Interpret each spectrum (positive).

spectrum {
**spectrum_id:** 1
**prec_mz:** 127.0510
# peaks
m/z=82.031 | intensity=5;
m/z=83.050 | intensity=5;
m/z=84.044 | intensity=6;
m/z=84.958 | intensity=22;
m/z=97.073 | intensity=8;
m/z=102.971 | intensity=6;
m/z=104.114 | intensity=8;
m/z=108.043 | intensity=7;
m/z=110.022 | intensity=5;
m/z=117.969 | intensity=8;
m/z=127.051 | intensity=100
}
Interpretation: Tentative composition C5H7N2O2+. RT = 46 s

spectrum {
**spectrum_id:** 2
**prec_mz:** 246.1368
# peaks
m/z=84.044 | intensity=5 | ion=C4H6NO+;
m/z=86.096 | intensity=15 | ion=C5H12N+;
m/z=99.044 | intensity=4 | ion=C5H7O2+;
m/z=118.089 | intensity=10 | ion=C5H12NO2+;
m/z=130.051 | intensity=7 | ion=C5H8NO3+;
m/z=131.062 | intensity=4;
m/z=135.120 | intensity=3 | ion=C10H15+;
m/z=140.107 | intensity=6 | ion=C8H14NO+;
m/z=141.104 | intensity=3;
m/z=182.122 | intensity=4;
m/z=184.094 | intensity=7;
m/z=190.072 | intensity=3 | ion=C7H12NO5+ (loss of C4H8);
m/z=200.100 | intensity=4;
m/z=200.131 | intensity=35 | ion=C10H18NO3+ (loss of CH2O2);
m/z=201.130 | intensity=3;
m/z=218.139 | intensity=10 | ion=C10H20NO4+ (loss of CO);
m/z=219.140 | intensity=3;
m/z=228.127 | intensity=40 | ion=C11H18NO4+ (loss of H2O);
m/z=229.115 | intensity=11;
m/z=229.163 | intensity=3;
m/z=230.109 | intensity=3;
m/z=246.137 | intensity=100 | ion=C11H20NO5+ precursor
}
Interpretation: Tentative composition C11H20NO5+. RT = 48 s

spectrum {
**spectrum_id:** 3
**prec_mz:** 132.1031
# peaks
m/z=84.960 | intensity=4;
m/z=85.029 | intensity=2;
m/z=85.087 | intensity=3;
m/z=86.096 | intensity=67 | ion=C5H12N+ (loss of CH2O2);
m/z=87.102 | intensity=2;
m/z=93.019 | intensity=3;
m/z=98.972 | intensity=2;
m/z=102.093 | intensity=4 | ion=C5H12NO+ (loss of CH2O);
m/z=103.053 | intensity=19;
m/z=112.027 | intensity=8;
m/z=114.092 | intensity=8 | ion=C6H12NO+ (loss of H2O);
m/z=114.126 | intensity=2;
m/z=115.041 | intensity=3;
m/z=116.074 | intensity=3;
m/z=116.982 | intensity=2;
m/z=119.908 | intensity=3;
m/z=120.027 | intensity=3;
m/z=123.084 | intensity=8;
m/z=129.035 | intensity=7;
m/z=132.104 | intensity=100 | ion=C6H14NO2+ precursor
}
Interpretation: Tentatively Leucine, CC(C)CC(N)C(=O)O or a related isomer (C6H13NO2, [M+H]+). Class: Carboxylic acids and derivatives. RT = 53 s.
Structure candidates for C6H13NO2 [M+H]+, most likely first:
- 0.28 Leucine, CC(C)CC(N)C(=O)O
- 0.05 Isoleucine, CCC(C)C(N)C(=O)O
- 0.67 not listed

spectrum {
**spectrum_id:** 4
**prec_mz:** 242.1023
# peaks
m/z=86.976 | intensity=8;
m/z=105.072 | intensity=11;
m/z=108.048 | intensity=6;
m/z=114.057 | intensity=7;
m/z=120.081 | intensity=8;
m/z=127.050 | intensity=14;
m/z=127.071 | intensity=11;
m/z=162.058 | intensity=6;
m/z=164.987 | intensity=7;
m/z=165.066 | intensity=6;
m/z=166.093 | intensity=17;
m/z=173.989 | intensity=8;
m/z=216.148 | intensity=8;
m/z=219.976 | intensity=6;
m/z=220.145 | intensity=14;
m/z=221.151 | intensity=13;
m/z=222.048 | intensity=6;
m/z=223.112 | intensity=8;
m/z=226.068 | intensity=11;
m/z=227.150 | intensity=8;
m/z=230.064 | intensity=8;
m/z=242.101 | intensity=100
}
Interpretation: Ion formula C9H17NNaO5+; adduct and structure open. Another ion of the same compound would help confirm this. RT = 80 s

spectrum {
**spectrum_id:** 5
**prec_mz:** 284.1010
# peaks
m/z=84.045 | intensity=4;
m/z=84.082 | intensity=4;
m/z=86.098 | intensity=3;
m/z=95.073 | intensity=3;
m/z=100.078 | intensity=3;
m/z=121.110 | intensity=3;
m/z=127.908 | intensity=5;
m/z=135.030 | intensity=8;
m/z=139.113 | intensity=4;
m/z=149.061 | intensity=5;
m/z=152.057 | intensity=100 | ion=C5H6N5O+;
m/z=153.042 | intensity=8 | ion=C5H5N4O2+;
m/z=153.059 | intensity=11;
m/z=166.087 | intensity=4;
m/z=227.127 | intensity=3;
m/z=247.240 | intensity=3;
m/z=257.251 | intensity=10;
m/z=261.796 | intensity=3;
m/z=265.257 | intensity=5;
m/z=274.064 | intensity=3;
m/z=275.273 | intensity=4;
m/z=284.097 | intensity=4
}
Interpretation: Likely formula C10H13N5O5 ([M+H]+, ion C10H14N5O5+). RT = 65 s

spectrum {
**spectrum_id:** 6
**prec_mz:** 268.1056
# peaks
m/z=81.071 | intensity=7 | ion=C6H9+;
m/z=90.068 | intensity=9;
m/z=120.065 | intensity=6;
m/z=120.082 | intensity=34 | ion=C8H10N+;
m/z=124.125 | intensity=7;
m/z=126.057 | intensity=7 | ion=C6H8NO2+;
m/z=127.120 | intensity=9;
m/z=135.032 | intensity=10 | ion=C5H3N4O+;
m/z=136.065 | intensity=17;
m/z=137.018 | intensity=10;
m/z=137.047 | intensity=71 | ion=C5H5N4O+;
m/z=138.055 | intensity=6 | ion=C7H8NO2+;
m/z=147.110 | intensity=6;
m/z=151.085 | intensity=7;
m/z=152.034 | intensity=6;
m/z=152.058 | intensity=100 | ion=C5H6N5O+;
m/z=186.073 | intensity=12;
m/z=204.091 | intensity=6 | ion=C9H10N5O+ (loss of CH2O2 + H2O);
m/z=234.123 | intensity=7;
m/z=245.154 | intensity=6;
m/z=266.141 | intensity=7;
m/z=266.255 | intensity=7
}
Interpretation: Likely formula C10H13N5O4 ([M+H]+, ion C10H14N5O4+). RT = 75 s.
Structure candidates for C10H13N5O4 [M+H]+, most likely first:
- 0.14 5'-Deoxyguanosine, CC1OC(n2cnc3c(=O)[nH]c(N)nc32)C(O)C1O
- 0.12 Nc1nc(=O)c2ncn(C3OC(CO)CC3O)c2[nH]1
- 0.09 2'-Deoxyguanosine, N=c1nc(O)c2ncn(C3CC(O)C(CO)O3)c2[nH]1
- 0.07 Oxetanocin G, N=c1nc(O)c2ncn(C3OC(CO)C3CO)c2[nH]1
- 0.03 CC1OC(CO)OC1n1cnc2c(=O)[nH]c(N)nc21
- 0.55 not listed

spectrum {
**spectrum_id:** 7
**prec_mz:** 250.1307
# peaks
m/z=85.027 | intensity=14 | ion=C4H5O2+;
m/z=86.099 | intensity=14 | ion=C5H12N+;
m/z=126.057 | intensity=97 | ion=C6H8NO2+;
m/z=133.040 | intensity=12;
m/z=136.065 | intensity=92;
m/z=137.047 | intensity=16 | ion=C4H9O5+;
m/z=138.055 | intensity=88 | ion=C7H8NO2+;
m/z=144.069 | intensity=34;
m/z=155.084 | intensity=15;
m/z=157.091 | intensity=12;
m/z=166.065 | intensity=14;
m/z=166.091 | intensity=12;
m/z=167.090 | intensity=12;
m/z=168.066 | intensity=29 | ion=C8H10NO3+ (loss of C2H10O3);
m/z=178.054 | intensity=15;
m/z=186.030 | intensity=12;
m/z=186.077 | intensity=93 | ion=C8H12NO4+ (loss of C2H8O2);
m/z=204.063 | intensity=19;
m/z=204.088 | intensity=100 | ion=C8H14NO5+ (loss of C2H6O);
m/z=222.048 | intensity=14;
m/z=232.085 | intensity=12;
m/z=233.108 | intensity=12
}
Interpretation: Tentatively CCOC1OC(CO)C(O)C(O)C1NC(C)=O (C10H19NO6, [M+H]+). RT = 61 s.
Structure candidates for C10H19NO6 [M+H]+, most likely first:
- 0.60 CCOC1OC(CO)C(O)C(O)C1NC(C)=O
- 0.04 COC1OC(CO)C(O)C(OC)C1NC(C)=O
- 0.36 not listed

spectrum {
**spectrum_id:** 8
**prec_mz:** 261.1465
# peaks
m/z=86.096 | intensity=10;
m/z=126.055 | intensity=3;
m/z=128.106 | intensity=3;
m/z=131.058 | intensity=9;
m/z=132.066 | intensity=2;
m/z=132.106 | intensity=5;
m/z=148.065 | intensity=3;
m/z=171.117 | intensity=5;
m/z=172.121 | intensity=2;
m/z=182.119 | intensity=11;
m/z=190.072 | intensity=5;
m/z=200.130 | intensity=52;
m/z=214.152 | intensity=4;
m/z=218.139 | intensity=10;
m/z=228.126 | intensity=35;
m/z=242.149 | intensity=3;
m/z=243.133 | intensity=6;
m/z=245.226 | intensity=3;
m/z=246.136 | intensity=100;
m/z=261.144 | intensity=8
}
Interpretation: Likely formula C11H20N2O5 ([M+H]+, ion C11H21N2O5+). RT = 51 s

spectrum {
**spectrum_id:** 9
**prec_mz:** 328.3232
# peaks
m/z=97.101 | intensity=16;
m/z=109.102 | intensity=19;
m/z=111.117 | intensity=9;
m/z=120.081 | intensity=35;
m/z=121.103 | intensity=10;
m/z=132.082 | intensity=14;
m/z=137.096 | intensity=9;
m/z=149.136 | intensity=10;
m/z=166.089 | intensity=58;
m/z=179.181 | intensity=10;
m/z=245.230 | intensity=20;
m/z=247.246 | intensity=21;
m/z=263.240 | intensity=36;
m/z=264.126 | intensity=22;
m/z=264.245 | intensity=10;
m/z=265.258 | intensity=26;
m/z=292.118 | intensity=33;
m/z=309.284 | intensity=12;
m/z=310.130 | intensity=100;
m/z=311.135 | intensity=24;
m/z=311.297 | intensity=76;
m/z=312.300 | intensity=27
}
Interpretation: Likely formula C20H38O2 ([M+NH4]+, ion C20H42NO2+). Some main peaks are unassigned, so the spectrum may be mixed. RT = 63 s

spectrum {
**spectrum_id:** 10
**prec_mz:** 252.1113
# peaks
m/z=120.081 | intensity=23 | ion=C8H10N+;
m/z=126.055 | intensity=16;
m/z=127.065 | intensity=9;
m/z=132.101 | intensity=10;
m/z=136.063 | intensity=100 | ion=C5H6N5+;
m/z=137.046 | intensity=52 | ion=C5H5N4O+;
m/z=149.010 | intensity=17;
m/z=150.064 | intensity=24;
m/z=169.999 | intensity=13;
m/z=172.005 | intensity=9;
m/z=186.021 | intensity=9;
m/z=187.081 | intensity=20;
m/z=189.165 | intensity=17;
m/z=195.112 | intensity=11;
m/z=201.020 | intensity=9;
m/z=206.092 | intensity=10;
m/z=218.075 | intensity=9;
m/z=219.083 | intensity=11;
m/z=220.040 | intensity=17;
m/z=232.040 | intensity=10;
m/z=236.091 | intensity=13;
m/z=252.110 | intensity=37 | ion=C10H14N5O3+ precursor
}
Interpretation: Likely formula C10H13N5O3 ([M+H]+, ion C10H14N5O3+). A better scan would help confirm this. RT = 47 s.
Structure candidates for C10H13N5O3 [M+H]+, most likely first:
- 0.24 cordycepin, Nc1ncnc2c1ncn2C1OC(CO)CC1O
- 0.05 Deoxyadenosine, Nc1ncnc2c1ncn2C1CC(O)C(CO)O1
- 0.04 5'-deoxyadenosine, CC1OC(n2cnc3c(N)ncnc32)C(O)C1O
- 0.03 Oxetanocin A, Nc1ncnc2c1ncn2C1OC(CO)C1CO
- 0.64 not listed

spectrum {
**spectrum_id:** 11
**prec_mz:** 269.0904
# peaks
m/z=110.074 | intensity=2;
m/z=119.036 | intensity=3;
m/z=120.080 | intensity=2;
m/z=133.045 | intensity=2;
m/z=136.063 | intensity=41 | ion=C4H10NO4+;
m/z=137.046 | intensity=100 | ion=C5H5N4O+;
m/z=138.049 | intensity=6;
m/z=152.058 | intensity=24 | ion=C4H10NO5+;
m/z=166.082 | intensity=3;
m/z=223.109 | intensity=3;
m/z=223.158 | intensity=3;
m/z=226.042 | intensity=2
}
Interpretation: Likely Inosine, O=c1nc[nH]c2c1ncn2C1OC(CO)C(O)C1O (C10H12N4O5, [M+H]+). Class: Purine nucleosides. RT = 67 s.
Structure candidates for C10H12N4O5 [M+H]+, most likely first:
- 0.86 Inosine, O=c1nc[nH]c2c1ncn2C1OC(CO)C(O)C1O
- 0.14 not listed

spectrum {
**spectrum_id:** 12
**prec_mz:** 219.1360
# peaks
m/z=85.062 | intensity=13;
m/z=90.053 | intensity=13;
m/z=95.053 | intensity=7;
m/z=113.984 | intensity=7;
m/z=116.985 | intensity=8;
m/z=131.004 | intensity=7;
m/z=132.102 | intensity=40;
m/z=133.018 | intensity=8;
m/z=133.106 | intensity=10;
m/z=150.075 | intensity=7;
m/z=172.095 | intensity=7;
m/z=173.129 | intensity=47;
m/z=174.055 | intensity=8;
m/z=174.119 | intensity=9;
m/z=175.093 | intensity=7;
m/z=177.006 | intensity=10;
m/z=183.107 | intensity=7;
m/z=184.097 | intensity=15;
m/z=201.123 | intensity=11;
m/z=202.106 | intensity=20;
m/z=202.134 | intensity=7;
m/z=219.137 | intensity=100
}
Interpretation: Tentative composition C9H19N2O4+. RT = 67 s

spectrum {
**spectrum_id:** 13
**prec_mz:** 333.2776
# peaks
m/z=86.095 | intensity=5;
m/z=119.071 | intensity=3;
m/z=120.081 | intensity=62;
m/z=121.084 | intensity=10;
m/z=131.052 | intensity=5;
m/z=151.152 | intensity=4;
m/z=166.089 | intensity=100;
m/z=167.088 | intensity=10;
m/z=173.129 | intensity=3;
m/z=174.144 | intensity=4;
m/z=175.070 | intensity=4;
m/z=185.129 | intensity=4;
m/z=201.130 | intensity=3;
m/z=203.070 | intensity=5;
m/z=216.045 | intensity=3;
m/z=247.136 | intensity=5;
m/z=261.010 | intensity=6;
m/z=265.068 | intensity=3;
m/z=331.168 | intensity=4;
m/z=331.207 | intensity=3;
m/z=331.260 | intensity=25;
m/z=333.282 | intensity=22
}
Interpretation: Candidate ion formulas, none certain: C17H37N2O4+ 0.18. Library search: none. RT = 68 s

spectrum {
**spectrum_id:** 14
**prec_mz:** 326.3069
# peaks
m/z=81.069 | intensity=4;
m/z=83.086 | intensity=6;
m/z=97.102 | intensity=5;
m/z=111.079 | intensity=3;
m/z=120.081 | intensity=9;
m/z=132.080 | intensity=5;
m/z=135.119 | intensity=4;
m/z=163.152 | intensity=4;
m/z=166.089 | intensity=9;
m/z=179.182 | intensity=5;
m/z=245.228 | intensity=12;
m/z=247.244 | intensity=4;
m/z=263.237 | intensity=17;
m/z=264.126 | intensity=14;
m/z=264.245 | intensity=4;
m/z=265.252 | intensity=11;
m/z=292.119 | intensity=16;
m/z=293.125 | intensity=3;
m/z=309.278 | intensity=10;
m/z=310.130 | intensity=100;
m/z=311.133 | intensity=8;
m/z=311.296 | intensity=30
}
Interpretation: Tentative composition C20H40NO2+. Some main peaks are unassigned, so the spectrum may be mixed. RT = 88 s

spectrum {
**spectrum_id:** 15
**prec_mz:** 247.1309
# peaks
m/z=86.097 | intensity=25 | ion=C5H12N+;
m/z=118.087 | intensity=39 | ion=C5H12NO2+;
m/z=124.033 | intensity=10;
m/z=126.058 | intensity=18;
m/z=141.102 | intensity=28 | ion=C7H13N2O+;
m/z=143.120 | intensity=12 | ion=C7H15N2O+;
m/z=144.066 | intensity=21 | ion=C6H10NO3+;
m/z=159.090 | intensity=10;
m/z=165.171 | intensity=11;
m/z=166.089 | intensity=12 | ion=C9H12NO2+ (loss of CH7NO3);
m/z=171.119 | intensity=12;
m/z=181.061 | intensity=13 | ion=C8H9N2O3+ (loss of C2H10O2);
m/z=184.097 | intensity=12 | ion=C9H14NO3+ (loss of CH5NO2);
m/z=189.132 | intensity=10;
m/z=204.084 | intensity=25;
m/z=228.139 | intensity=22;
m/z=229.122 | intensity=21 | ion=C10H17N2O4+ (loss of H2O);
m/z=232.106 | intensity=13;
m/z=237.138 | intensity=15;
m/z=245.179 | intensity=16;
m/z=245.225 | intensity=14;
m/z=247.131 | intensity=100 | ion=C10H19N2O5+ precursor
}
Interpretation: Tentatively aspartylleucine, CC(C)CC(NC(=O)C(N)CC(=O)O)C(=O)O or a related isomer (C10H18N2O5, [M+H]+). A better scan would help confirm this. RT = 87 s.
Structure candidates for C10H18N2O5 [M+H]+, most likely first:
- 0.57 aspartylleucine, CC(C)CC(NC(=O)C(N)CC(=O)O)C(=O)O
- 0.10 Asp-Ile, CCC(C)C(NC(=O)C(N)CC(=O)O)C(=O)O
- 0.33 not listed

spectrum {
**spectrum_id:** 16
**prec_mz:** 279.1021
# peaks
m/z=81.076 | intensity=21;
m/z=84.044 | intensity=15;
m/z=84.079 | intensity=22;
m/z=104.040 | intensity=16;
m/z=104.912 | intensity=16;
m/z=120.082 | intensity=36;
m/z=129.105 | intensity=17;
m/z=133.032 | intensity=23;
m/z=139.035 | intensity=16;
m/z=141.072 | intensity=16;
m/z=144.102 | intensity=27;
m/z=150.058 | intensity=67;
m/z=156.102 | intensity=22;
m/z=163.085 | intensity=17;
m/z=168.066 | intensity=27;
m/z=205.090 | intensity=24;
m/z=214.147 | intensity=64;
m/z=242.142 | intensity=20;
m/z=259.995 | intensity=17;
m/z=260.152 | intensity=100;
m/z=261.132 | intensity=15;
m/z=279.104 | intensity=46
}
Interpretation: Ion formula C10H19N2O5S+; adduct and structure open. A better scan would help confirm this. RT = 60 s

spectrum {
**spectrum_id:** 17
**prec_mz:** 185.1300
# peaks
m/z=80.031 | intensity=9;
m/z=84.083 | intensity=8 | ion=C5H10N+;
m/z=86.095 | intensity=9;
m/z=121.078 | intensity=15 | ion=C7H9N2+ (loss of C2H8O2);
m/z=124.063 | intensity=9;
m/z=125.111 | intensity=7;
m/z=126.056 | intensity=9 | ion=C6H8NO2+ (loss of C3H9N);
m/z=137.073 | intensity=17 | ion=C7H9N2O+ (loss of C2H8O);
m/z=138.062 | intensity=7;
m/z=138.116 | intensity=12;
m/z=139.035 | intensity=8;
m/z=139.062 | intensity=7;
m/z=139.121 | intensity=10;
m/z=140.074 | intensity=17;
m/z=140.109 | intensity=9 | ion=C8H14NO+ (loss of CH3NO);
m/z=140.126 | intensity=12;
m/z=143.993 | intensity=8;
m/z=148.040 | intensity=8;
m/z=149.054 | intensity=14;
m/z=163.004 | intensity=12;
m/z=167.119 | intensity=100 | ion=C9H15N2O+ (loss of H2O);
m/z=185.131 | intensity=100 | ion=C9H17N2O2+ precursor
}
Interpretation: Likely formula C9H16N2O2 ([M+H]+, ion C9H17N2O2+). RT = 45 s

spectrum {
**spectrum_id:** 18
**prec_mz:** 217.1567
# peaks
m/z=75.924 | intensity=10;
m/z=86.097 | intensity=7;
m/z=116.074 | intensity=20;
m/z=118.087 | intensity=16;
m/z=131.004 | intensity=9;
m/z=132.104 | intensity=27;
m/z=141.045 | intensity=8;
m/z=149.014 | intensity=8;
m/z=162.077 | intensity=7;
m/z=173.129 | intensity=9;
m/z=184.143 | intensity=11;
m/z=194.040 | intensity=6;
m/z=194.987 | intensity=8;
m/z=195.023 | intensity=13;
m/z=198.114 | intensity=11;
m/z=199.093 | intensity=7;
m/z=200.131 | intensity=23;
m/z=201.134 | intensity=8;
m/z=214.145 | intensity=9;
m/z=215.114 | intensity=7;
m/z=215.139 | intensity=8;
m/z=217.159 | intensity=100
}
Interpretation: Precursor loses NH3 to 200.131. By mass alone: 118.087 C5H12NO2+, 86.097 C5H12N+. Often a marker: 86.097 (leucine or isoleucine immonium); isomers are possible. No confident formula. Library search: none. RT = 63 s

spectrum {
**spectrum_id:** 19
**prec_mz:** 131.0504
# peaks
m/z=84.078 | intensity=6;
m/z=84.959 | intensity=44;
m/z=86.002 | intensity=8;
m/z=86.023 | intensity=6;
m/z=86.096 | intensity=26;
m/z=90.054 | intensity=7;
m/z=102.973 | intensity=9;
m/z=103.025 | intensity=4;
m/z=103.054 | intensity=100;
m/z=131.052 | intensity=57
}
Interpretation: No confident formula. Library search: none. RT = 77 s

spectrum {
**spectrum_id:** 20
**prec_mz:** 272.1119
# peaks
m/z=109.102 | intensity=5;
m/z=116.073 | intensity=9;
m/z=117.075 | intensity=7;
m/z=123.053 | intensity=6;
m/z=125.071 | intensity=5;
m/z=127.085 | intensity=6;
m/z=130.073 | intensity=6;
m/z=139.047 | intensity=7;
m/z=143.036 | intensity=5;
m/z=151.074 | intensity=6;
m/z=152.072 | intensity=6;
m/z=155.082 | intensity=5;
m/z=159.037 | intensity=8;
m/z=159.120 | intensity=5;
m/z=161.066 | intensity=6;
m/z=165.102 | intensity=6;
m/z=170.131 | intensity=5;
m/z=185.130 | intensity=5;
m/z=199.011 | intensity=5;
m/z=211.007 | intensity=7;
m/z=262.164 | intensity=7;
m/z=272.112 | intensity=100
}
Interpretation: Ion formula C10H19NNaO6+; adduct and structure open. Another ion of the same compound would help confirm this. RT = 62 s

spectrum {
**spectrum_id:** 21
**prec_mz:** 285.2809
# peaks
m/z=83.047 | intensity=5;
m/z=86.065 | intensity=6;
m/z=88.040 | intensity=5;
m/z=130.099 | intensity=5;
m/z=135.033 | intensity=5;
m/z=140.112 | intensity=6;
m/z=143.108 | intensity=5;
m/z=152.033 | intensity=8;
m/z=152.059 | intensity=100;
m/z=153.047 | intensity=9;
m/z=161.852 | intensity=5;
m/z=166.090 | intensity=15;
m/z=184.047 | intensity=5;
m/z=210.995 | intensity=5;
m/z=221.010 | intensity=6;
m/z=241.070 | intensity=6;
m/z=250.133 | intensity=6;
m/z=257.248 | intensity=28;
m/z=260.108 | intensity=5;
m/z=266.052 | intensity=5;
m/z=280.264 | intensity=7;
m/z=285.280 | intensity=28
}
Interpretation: Tentative composition C18H37O2+. Some main peaks are unassigned, so the spectrum may be mixed. RT = 53 s

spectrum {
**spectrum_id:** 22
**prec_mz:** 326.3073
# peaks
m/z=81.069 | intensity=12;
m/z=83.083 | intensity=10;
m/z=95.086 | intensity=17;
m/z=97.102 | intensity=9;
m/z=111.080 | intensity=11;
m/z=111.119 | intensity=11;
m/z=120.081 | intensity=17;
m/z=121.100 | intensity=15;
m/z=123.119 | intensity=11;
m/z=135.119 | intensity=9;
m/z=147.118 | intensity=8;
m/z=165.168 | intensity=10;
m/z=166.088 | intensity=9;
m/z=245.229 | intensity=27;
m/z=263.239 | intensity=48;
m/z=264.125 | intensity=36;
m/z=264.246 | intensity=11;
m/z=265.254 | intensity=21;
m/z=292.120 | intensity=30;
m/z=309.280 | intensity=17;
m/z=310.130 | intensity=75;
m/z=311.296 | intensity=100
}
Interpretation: Tentative composition C20H40NO2+. RT = 59 s

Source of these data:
Organism: Mus musculus
Acquired on: maXis
Study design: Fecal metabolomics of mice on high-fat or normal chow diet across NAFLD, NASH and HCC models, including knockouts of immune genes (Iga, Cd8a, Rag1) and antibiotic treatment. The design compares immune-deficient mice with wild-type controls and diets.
Extract: ethanol-water (9:1)
Material: feces
Health: NASH, HCC, CD8KO
Genotype: Cd8a knockout
Time: 11 months
Strain: C57Bl/6
Treatment: high-fat diet
Antibiotics: none
Method: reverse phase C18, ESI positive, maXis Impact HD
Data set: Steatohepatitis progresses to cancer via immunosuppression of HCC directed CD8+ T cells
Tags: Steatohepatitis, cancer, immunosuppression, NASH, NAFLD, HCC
